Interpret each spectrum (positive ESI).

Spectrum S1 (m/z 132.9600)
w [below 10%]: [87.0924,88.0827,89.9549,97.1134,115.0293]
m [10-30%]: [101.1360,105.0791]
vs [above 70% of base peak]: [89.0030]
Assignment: Likely inorganic or metal-containing ion. This scan alone may not settle the call. Eluted at 82 s.

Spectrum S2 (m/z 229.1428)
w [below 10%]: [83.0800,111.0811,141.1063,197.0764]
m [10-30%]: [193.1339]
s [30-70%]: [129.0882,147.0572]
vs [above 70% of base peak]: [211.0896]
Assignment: Ion formula C12H21O4+; adduct and structure open. This scan alone may not settle the call. Much of the strong signal is not assigned to this ion. Eluted at 83 s.

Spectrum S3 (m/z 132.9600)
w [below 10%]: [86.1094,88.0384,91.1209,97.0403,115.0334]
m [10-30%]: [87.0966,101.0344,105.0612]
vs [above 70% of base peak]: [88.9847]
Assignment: Likely inorganic or metal-containing ion. This scan alone may not settle the call. Eluted at 83 s.

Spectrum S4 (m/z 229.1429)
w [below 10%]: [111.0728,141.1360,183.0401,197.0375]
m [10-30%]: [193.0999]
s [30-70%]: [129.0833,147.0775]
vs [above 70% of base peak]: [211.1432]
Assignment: Ion formula probably C12H21O4+. This scan alone may not settle the call. Much of the strong signal is not assigned to this ion. Eluted at 85 s.

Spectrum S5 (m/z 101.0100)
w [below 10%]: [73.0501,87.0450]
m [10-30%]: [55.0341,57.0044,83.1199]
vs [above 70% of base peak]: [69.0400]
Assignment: Likely inorganic or metal-containing ion. This scan alone may not settle the call. Eluted at 87 s.

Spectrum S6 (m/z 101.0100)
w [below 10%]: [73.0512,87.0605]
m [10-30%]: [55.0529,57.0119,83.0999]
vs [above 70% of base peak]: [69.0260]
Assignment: Likely inorganic or metal-containing ion. This scan alone may not settle the call. Eluted at 88 s.

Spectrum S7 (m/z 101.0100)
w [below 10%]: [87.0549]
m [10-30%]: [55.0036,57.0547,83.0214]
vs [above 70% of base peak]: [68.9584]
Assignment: Likely inorganic or metal-containing ion. This scan alone may not settle the call. Eluted at 89 s.

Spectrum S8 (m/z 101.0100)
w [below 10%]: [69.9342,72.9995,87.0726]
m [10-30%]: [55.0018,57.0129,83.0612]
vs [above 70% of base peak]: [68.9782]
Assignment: Likely inorganic or metal-containing ion. This scan alone may not settle the call. Eluted at 90 s.

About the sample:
Instrument: LTQ Orbitrap Velos (Thermo Scientific)
This injection: run type: pooled QC
Study: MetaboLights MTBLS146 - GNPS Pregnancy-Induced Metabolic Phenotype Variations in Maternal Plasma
Tags: Homo sapiens
